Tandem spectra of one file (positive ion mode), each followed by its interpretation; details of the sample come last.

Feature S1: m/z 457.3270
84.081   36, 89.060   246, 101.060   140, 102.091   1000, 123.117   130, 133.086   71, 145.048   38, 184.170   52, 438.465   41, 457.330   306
Best ion formula, uncertain: C24H45N2O6+. Retention time: 2.2 min.
Fragment ions: 101.060: C5H9O2+; 102.091: C5H12NO+; 123.117: C9H15+; 184.170: C11H22NO+; 457.330: precursor
Possible structures for C24H44N2O6 [M+H]+ (probability): bis[1-(2-hydroxyethyl)-2,2,6,6-tetramethylpiperidin-4-yl], CC1(C)CC(OC(=O)C(=O)OC2CC(C)(C)N(CCO)C(C)(C)C2)CC(C)(C)N1CCO: 30%; something else: 70%

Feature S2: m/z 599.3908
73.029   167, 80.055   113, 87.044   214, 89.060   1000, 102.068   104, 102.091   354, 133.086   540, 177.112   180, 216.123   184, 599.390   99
Candidate ion formulas, none certain: C31H55N2O9+ 0.36. Small ions: 89.060 C4H9O2+, 87.044 C4H7O2+, 73.029 C3H5O2+. Possible markers: 89.060 (polyethylene glycol unit). Retention time: 2.6 min.

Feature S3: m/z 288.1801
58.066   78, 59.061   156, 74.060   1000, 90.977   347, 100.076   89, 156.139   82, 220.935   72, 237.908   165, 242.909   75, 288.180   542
Best ion formula, uncertain: C14H26NO5+. A better scan would help confirm this. Retention time: 2.1 min.
Fragment ions: 156.139: C9H18NO+; 288.180: precursor

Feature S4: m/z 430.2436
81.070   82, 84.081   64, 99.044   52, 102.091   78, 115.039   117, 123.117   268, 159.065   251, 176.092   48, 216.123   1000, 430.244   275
Likely COC(=O)CCC(=O)OCCN1C(C)(C)CC(OC(=O)CCC(=O)OC)CC1(C)C (C21H35NO8, [M+H]+). Likely class: Carboxylic acids and derivatives. Retention time: 2.2 min.
Fragment ions: 81.070: C6H9+; 84.081: C5H10N+ tetrahydropyridinium (piperidine type); 99.044: C5H7O2+; 102.091: C5H12NO+; 115.039: C5H7O3+ from *C(=O)CCC(=O)OC; 123.117: C9H15+; 159.065: C7H11O4+ from *CCOC(=O)CCC(=O)OC; 176.092: C7H14NO4+; 216.123: C10H18NO4+; 430.244: precursor
Possible structures for C21H35NO8 [M+H]+ (probability): COC(=O)CCC(=O)OCCN1C(C)(C)CC(OC(=O)CCC(=O)OC)CC1(C)C: 78%; something else: 22%

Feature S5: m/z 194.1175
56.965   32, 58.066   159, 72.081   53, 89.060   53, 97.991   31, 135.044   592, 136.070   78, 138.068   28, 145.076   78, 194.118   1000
Likely formula C11H16NO2 ([M]+, ion C11H16NO2+). Retention time: 2.5 min.
Fragment ions: 58.066: C3H8N+; 72.081: C4H10N+; 135.044: C8H7O2+ (loss of C3H9N); 194.118: precursor
Possible structures for C11H16NO2 [M]+ (probability): (4-carboxyphenyl)methyl-trimethylazanium, C[N+](C)(C)Cc1ccc(C(=O)O)cc1: 57%; (3-carboxyphenyl)methyl-trimethylazanium, C[N+](C)(C)Cc1cccc(C(=O)O)c1: 6%; something else: 37%

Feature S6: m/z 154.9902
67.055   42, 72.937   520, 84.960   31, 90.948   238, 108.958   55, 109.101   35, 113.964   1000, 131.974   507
Reads as inorganic or metal-containing ion. Retention time: 2.1 min.

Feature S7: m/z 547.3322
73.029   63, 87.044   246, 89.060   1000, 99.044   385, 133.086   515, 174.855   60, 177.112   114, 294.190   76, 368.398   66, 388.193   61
Likely dodecaethylene glycol, OCCOCCOCCOCCOCCOCCOCCOCCOCCOCCOCCOCCO (C24H50O13, [M+H]+). Likely class: Organooxygen compounds. Retention time: 2.1 min.
Fragment ions: 73.029: C3H5O2+; 87.044: C4H7O2+; 89.060: C4H9O2+ from *CCOCCO; 99.044: C5H7O2+; 133.086: C6H13O3+ from *CCOCCOCCO; 177.112: C8H17O4+ from *CCOCCOCCOCCO
Possible structures for C24H50O13 [M+H]+ (probability): dodecaethylene glycol, OCCOCCOCCOCCOCCOCCOCCOCCOCCOCCOCCOCCO: 80%; something else: 20%

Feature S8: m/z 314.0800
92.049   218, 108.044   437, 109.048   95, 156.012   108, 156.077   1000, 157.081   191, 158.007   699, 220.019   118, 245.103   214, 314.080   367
Candidate ion formulas, none certain: C12H16N3O5S+ 0.53. Top candidate: [M+H]+ of C12H15N3O5S. If C12H16N3O5S+: fragment formulas: 220.019 C9H6N3O2S+, 156.077 C6H10N3O2+, 156.012 C6H6NO2S+, 108.044 C6H6NO+, 92.049 C6H6N+. Retention time: 2.6 min.

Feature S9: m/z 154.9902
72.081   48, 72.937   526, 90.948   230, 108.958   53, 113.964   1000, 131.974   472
Reads as inorganic or metal-containing ion. Retention time: 2.6 min.

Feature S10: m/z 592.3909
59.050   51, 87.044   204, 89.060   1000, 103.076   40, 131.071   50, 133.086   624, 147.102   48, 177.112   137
Likely formula C26H54O13 ([M+NH4]+, ion C26H58NO13+). Retention time: 2.4 min.
Fragment ions: 59.050: C3H7O+; 87.044: C4H7O2+; 89.060: C4H9O2+; 103.076: C5H11O2+; 131.071: C6H11O3+; 133.086: C6H13O3+; 147.102: C7H15O3+; 177.112: C8H17O4+
Possible structures for C26H54O13 [M+NH4]+ (probability): CCOCCOCCOCCOCCOCCOCCOCCOCCOCCOCCOCCOCCO: 43%; OCCOCCOCCOCCOCCOCCCCOCCOCCOCCOCCOCCOCCO: 5%; something else: 52%

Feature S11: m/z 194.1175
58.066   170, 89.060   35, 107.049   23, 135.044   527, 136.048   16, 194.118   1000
Likely formula C11H16NO2 ([M]+, ion C11H16NO2+). Retention time: 2.1 min.
Fragment ions: 58.066: C3H8N+; 107.049: C7H7O+ (loss of C4H9NO); 135.044: C8H7O2+ (loss of C3H9N); 194.118: precursor
Possible structures for C11H16NO2 [M]+ (probability): (4-carboxyphenyl)methyl-trimethylazanium, C[N+](C)(C)Cc1ccc(C(=O)O)cc1: 57%; (3-carboxyphenyl)methyl-trimethylazanium, C[N+](C)(C)Cc1cccc(C(=O)O)c1: 6%; something else: 37%

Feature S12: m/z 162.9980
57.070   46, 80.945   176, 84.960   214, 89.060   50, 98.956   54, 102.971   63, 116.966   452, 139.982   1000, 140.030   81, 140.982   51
Reads as inorganic or metal-containing ion. Retention time: 2.2 min.

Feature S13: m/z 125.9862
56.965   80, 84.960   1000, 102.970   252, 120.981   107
Probably not a sample metabolite as such: calcium adduct ion, CaC3H4NO2+. Retention time: 2.1 min.

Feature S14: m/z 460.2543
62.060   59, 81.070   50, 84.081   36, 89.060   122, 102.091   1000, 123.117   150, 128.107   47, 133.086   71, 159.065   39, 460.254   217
Best ion formula, uncertain: C22H38NO9+. A better scan would help confirm this. Retention time: 2.2 min.
Fragment ions: 62.060: C2H8NO+; 81.070: C6H9+; 89.060: C4H9O2+; 102.091: C5H12NO+; 123.117: C9H15+; 128.107: C7H14NO+; 133.086: C6H13O3+; 460.254: precursor

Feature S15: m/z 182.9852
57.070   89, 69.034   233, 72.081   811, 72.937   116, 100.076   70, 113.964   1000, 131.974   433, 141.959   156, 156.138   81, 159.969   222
Probably not a sample metabolite as such: iron adduct ion, FeC5H7N2O2+. Retention time: 2.7 min.

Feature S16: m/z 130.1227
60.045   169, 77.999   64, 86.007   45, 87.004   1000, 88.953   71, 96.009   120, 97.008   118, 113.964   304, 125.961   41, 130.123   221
Best ion formula, uncertain: C7H16NO+. Much of the strong signal is not assigned to this ion. Retention time: 2.2 min.

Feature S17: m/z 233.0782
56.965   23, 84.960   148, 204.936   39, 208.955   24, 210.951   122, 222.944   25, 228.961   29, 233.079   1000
Reads as inorganic or metal-containing ion. Retention time: 2.5 min.

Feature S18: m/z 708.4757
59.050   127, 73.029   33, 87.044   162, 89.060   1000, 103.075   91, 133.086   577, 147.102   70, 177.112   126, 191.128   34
Likely formula C32H66O15 ([M+NH4]+, ion C32H70NO15+). Retention time: 2.7 min.
Fragment ions: 59.050: C3H7O+; 87.044: C4H7O2+; 89.060: C4H9O2+; 103.075: C5H11O2+; 133.086: C6H13O3+; 147.102: C7H15O3+; 177.112: C8H17O4+

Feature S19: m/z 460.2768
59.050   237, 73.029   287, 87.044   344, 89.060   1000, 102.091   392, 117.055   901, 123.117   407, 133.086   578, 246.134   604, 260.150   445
Best ion formula, uncertain: C19H42NO11+. Retention time: 2.1 min.
Fragment ions: 59.050: C3H7O+; 73.029: C3H5O2+; 87.044: C4H7O2+; 89.060: C4H9O2+; 117.055: C5H9O3+; 123.117: C9H15+; 133.086: C6H13O3+; 246.134: C11H20NO5+

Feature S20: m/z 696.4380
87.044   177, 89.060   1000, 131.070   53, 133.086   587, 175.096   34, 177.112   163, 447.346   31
Likely HO-PEG15-OH, OCCOCCOCCOCCOCCOCCOCCOCCOCCOCCOCCOCCOCCOCCOCCO (C30H62O16, [M+NH4]+). Likely class: Organooxygen compounds. Retention time: 2.2 min.
Fragment ions: 87.044: C4H7O2+; 89.060: C4H9O2+ from *CCOCCO; 131.070: C6H11O3+; 133.086: C6H13O3+ from *CCOCCOCCO; 177.112: C8H17O4+ from *CCOCCOCCOCCO
Possible structures for C30H62O16 [M+NH4]+ (probability): HO-PEG15-OH, OCCOCCOCCOCCOCCOCCOCCOCCOCCOCCOCCOCCOCCOCCOCCO: 89%; something else: 11%

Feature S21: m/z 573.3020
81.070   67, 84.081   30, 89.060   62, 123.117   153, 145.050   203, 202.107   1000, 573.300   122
Small ions: 123.117 C9H15+, 89.060 C4H9O2+, 81.070 C6H9+. Retention time: 2.6 min.

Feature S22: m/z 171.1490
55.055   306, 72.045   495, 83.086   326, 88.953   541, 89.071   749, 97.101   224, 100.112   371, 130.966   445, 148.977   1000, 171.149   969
Likely formula C9H18N2O ([M+H]+, ion C9H19N2O+). Retention time: 2.3 min.

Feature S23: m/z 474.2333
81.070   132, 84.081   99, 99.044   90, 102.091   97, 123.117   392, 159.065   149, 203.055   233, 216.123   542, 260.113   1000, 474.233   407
Best ion formula, uncertain: C22H36NO10+. Retention time: 2.0 min.
Fragment ions: 81.070: C6H9+; 84.081: C5H10N+; 99.044: C5H7O2+; 102.091: C5H12NO+; 123.117: C9H15+; 159.065: C7H11O4+; 203.055: C8H11O6+; 216.123: C10H18NO4+; 260.113: C11H18NO6+; 474.233: precursor

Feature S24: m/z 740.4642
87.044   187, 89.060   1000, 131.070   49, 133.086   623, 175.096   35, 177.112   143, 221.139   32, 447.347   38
Likely HO-PEG16-OH, OCCOCCOCCOCCOCCOCCOCCOCCOCCOCCOCCOCCOCCOCCOCCOCCO (C32H66O17, [M+NH4]+). Likely class: Organooxygen compounds. Retention time: 2.3 min.
Fragment ions: 87.044: C4H7O2+; 89.060: C4H9O2+ from *CCOCCO; 131.070: C6H11O3+; 133.086: C6H13O3+ from *CCOCCOCCO; 177.112: C8H17O4+ from *CCOCCOCCOCCO
Possible structures for C32H66O17 [M+NH4]+ (probability): HO-PEG16-OH, OCCOCCOCCOCCOCCOCCOCCOCCOCCOCCOCCOCCOCCOCCOCCOCCO: 84%; something else: 16%

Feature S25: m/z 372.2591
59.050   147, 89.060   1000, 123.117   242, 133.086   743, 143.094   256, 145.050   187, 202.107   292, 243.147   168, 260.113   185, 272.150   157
Best ion formula, uncertain: C16H38NO8+. Another ion of the same compound would help confirm this. Retention time: 2.0 min.
Fragment ions: 59.050: C3H7O+; 89.060: C4H9O2+; 123.117: C9H15+; 133.086: C6H13O3+; 145.050: C6H9O4+; 202.107: C9H16NO4+

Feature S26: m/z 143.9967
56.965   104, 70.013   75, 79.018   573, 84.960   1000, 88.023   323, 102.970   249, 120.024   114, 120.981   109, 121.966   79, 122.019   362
Small ions: 79.018 C5H3O+. Retention time: 2.4 min.

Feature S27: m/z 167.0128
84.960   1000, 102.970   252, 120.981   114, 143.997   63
Probably not a sample metabolite as such: calcium adduct ion, CaC5H7N2O2+. Retention time: 2.4 min.

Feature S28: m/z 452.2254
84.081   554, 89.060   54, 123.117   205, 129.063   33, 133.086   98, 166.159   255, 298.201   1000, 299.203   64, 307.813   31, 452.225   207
[M+Na]+ of C21H35NO8; best candidate, uncertain: COC(=O)CCC(=O)OCCN1C(C)(C)CC(OC(=O)CCC(=O)OC)CC1(C)C. Retention time: 2.3 min.
Fragment ions: 84.081: C5H10N+; 89.060: C4H9O2+; 123.117: C9H15+; 133.086: C6H13O3+; 166.159: C11H20N+; 452.225: precursor
Possible structures for C21H35NO8 [M+Na]+ (probability): COC(=O)CCC(=O)OCCN1C(C)(C)CC(OC(=O)CCC(=O)OC)CC1(C)C: 51%; something else: 49%

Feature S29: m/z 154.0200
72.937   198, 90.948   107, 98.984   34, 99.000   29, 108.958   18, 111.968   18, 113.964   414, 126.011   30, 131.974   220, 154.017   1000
Reads as inorganic or metal-containing ion. Retention time: 2.4 min.

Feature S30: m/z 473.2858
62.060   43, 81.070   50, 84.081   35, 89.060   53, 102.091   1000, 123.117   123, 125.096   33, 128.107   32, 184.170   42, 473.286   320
Best ion formula, uncertain: C23H41N2O8+. Retention time: 2.5 min.
Fragment ions: 62.060: C2H8NO+; 81.070: C6H9+; 89.060: C4H9O2+; 102.091: C5H12NO+; 123.117: C9H15+; 184.170: C11H22NO+; 473.286: precursor

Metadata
Source given for the study: environmental samples
Instrument: Q Exactive
Preparation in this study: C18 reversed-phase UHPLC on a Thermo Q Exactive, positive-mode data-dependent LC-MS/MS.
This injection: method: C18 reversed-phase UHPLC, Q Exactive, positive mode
Dataset: EMP 500 Metabolomics
Keywords: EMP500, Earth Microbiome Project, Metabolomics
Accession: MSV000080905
